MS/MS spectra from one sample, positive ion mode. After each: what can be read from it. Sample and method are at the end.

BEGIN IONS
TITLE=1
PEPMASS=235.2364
179.106 15
118.123 100 C6H16NO+
END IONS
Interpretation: Ion formula probably C12H31N2O2+. The call may need more than this one scan. tR 88.6 min.

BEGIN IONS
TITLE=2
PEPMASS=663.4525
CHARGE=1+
607.390 25 C38H56O4P+
551.328 78 C34H48O4P+
495.265 100 C30H40O4P+
439.203 12 C26H32O4P+
END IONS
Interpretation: Likely Tris(2,4-di-tert-butylphenyl)phosphate, CC(C)(C)c1ccc(OP(=O)(Oc2ccc(C(C)(C)C)cc2C(C)(C)C)Oc2ccc(C(C)(C)C)cc2C(C)(C)C)c(C(C)(C)C)c1 or a close isomer (C42H63O4P, [M+H]+). Likely class: Organic phosphoric acids and derivatives. tR 88.9 min.
Possible structures for C42H63O4P [M+H]+ (probability): 0.49 Tris(2,4-di-tert-butylphenyl)phosphate, CC(C)(C)c1ccc(OP(=O)(Oc2ccc(C(C)(C)C)cc2C(C)(C)C)Oc2ccc(C(C)(C)C)cc2C(C)(C)C)c(C(C)(C)C)c1; 0.04 tris(3,5-ditert-butylphenyl) phosphate, CC(C)(C)c1cc(OP(=O)(Oc2cc(C(C)(C)C)cc(C(C)(C)C)c2)Oc2cc(C(C)(C)C)cc(C(C)(C)C)c2)cc(C(C)(C)C)c1; 0.47 something else

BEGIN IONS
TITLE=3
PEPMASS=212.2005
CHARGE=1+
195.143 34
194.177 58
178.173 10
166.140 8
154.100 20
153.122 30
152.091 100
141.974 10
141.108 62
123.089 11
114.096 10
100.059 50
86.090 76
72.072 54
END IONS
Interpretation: Ion formula probably C13H26NO+. This scan alone may not settle the call. Some main peaks are unassigned, so the spectrum may be mixed. tR 89.0 min.

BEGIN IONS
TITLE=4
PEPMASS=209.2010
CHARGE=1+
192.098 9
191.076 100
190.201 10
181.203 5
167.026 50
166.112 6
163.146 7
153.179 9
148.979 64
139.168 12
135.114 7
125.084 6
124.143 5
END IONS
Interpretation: Composition C13H25N2+; not identified further. This scan alone may not settle the call. Some main peaks are unassigned, so the spectrum may be mixed. tR 89.1 min.

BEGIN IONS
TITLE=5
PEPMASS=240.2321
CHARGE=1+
240.232 100 precursor
181.170 12
164.143 1
141.127 1 C9H17O+
123.117 1 C9H15+
100.112 11 C6H14N+
100.076 1 C5H10NO+
END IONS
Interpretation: Ion formula probably C15H30NO+. tR 89.1 min.

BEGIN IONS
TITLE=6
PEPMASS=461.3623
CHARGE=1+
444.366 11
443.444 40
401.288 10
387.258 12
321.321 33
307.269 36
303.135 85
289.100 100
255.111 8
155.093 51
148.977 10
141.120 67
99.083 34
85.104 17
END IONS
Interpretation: Composition C29H49O4+; not identified further. This scan alone may not settle the call. Some main peaks are unassigned, so the spectrum may be mixed. tR 89.1 min.

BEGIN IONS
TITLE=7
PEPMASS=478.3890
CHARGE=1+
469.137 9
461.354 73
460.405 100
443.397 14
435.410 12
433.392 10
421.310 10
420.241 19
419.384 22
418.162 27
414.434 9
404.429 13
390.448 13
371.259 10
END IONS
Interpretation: Ion formula probably C29H52NO4+. tR 89.2 min.

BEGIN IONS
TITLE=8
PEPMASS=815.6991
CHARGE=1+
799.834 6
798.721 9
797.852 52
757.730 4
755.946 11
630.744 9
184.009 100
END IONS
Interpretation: Ion formula probably C47H96N2O6P+. tR 89.3 min.

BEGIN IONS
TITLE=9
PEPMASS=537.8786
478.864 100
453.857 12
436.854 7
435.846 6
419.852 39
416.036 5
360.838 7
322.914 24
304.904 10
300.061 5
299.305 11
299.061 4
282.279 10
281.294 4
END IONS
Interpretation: Reads as inorganic or metal-containing ion. tR 89.3 min.

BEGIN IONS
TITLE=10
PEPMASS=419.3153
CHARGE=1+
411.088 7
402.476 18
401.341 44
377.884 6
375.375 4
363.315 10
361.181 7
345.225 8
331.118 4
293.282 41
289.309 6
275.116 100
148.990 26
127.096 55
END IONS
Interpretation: Ion formula probably C26H43O4+. This scan alone may not settle the call. Some main peaks are unassigned, so the spectrum may be mixed. tR 89.4 min.

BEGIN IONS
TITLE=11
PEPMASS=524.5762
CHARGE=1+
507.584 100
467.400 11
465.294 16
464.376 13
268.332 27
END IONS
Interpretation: Ion formula probably C35H74NO+. tR 89.4 min.

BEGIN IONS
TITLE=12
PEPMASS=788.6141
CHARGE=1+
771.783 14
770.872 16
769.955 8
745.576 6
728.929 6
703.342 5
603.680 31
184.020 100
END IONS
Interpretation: Ion formula probably C44H87NO8P+. tR 89.5 min.

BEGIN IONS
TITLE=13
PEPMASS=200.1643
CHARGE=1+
200.164 38 precursor
158.117 100 C8H16NO2+
140.126 17
140.107 12 C8H14NO+
139.123 32
116.107 85 C6H14NO+
98.096 14 C6H12N+
END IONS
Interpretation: Likely formula C11H21NO2 ([M+H]+, ion C11H22NO2+). tR 89.5 min.

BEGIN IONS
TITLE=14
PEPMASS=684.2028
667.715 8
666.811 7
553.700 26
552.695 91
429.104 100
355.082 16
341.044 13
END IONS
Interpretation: Reads as siloxane background ion. This scan alone may not settle the call. tR 89.7 min.

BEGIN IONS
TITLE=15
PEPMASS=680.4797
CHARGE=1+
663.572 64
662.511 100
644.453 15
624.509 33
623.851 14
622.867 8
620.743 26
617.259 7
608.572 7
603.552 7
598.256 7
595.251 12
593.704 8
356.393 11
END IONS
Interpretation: Ion formula probably C42H67NO4P+. This ion alone may not settle the call. Some main peaks are unassigned, so the spectrum may be mixed. tR 89.8 min.

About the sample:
Organism or sample type: Homo sapiens
Acquired on: LTQ Orbitrap Velos
Method: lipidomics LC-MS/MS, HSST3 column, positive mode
Treatment: mock infection (control)
Time: 36 h
Material: primary lung fibroblasts
Data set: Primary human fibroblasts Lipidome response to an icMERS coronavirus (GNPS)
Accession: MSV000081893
